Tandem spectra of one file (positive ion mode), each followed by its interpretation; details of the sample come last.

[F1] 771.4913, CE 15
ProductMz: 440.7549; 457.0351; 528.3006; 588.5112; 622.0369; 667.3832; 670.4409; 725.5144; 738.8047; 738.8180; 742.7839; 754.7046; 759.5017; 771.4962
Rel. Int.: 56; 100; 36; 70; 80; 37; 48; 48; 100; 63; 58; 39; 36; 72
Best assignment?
Not annotated. The spectrum may be mixed. RT = 12.9 min

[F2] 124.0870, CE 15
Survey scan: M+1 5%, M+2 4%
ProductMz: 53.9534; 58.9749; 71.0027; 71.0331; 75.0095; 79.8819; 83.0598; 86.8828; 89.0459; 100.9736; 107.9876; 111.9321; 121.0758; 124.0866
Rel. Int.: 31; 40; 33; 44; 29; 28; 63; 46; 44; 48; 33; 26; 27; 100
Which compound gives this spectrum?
Composition C6H10N3+; not identified further. A better scan would help confirm this. Much of the strong signal is not assigned to this ion. RT = 12.9 min

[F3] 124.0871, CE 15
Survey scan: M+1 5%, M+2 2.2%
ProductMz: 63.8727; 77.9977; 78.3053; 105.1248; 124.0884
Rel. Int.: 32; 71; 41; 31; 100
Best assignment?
Tentative composition C6H10N3+. A better scan would help confirm this. Much of the strong signal is not assigned to this ion. RT = 13.0 min

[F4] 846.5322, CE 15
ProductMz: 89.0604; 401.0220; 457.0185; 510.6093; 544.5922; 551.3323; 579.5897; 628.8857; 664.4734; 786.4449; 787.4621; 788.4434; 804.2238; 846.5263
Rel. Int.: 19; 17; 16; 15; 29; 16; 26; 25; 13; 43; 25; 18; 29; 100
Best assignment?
Mass differences fit C3H9N to 787.4621. The spectrum may be mixed. RT = 13.1 min

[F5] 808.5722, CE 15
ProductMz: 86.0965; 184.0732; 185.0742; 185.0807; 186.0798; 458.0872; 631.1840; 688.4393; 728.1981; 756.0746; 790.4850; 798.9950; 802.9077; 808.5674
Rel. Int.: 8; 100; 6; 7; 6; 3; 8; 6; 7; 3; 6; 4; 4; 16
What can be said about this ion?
Tentatively the lipid PC 38:6 (C46H80NO8P, [M+H]+). The selected precursor is its M+2 isotope peak. Confidence 0.66. The spectrum may be mixed. RT = 13.1 min

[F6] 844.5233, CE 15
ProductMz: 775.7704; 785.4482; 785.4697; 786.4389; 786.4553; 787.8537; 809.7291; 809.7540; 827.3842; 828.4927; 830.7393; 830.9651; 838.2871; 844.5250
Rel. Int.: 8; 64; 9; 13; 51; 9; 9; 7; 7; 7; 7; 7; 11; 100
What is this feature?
Tentative composition C46H80KNO8P+. This ion alone may not settle the call. The spectrum may be mixed. RT = 13.4 min

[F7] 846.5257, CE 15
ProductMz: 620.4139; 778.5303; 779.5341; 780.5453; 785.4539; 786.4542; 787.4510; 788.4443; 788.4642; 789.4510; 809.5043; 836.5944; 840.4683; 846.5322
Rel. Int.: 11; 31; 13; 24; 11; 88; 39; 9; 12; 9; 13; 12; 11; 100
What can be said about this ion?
Tentative composition C45H78NNaO10P+. This ion alone may not settle the call. The spectrum may be mixed. RT = 13.4 min

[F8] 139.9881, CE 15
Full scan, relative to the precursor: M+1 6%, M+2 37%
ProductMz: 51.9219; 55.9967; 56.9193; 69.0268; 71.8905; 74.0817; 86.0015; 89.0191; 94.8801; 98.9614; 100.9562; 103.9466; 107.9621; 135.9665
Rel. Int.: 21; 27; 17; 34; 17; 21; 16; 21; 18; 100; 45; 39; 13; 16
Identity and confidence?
Likely inorganic or metal-containing ion. A better scan would help confirm this. Confidence 0.78. RT = 13.5 min

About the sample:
Acquired on: Waters SYNAPT G2-S
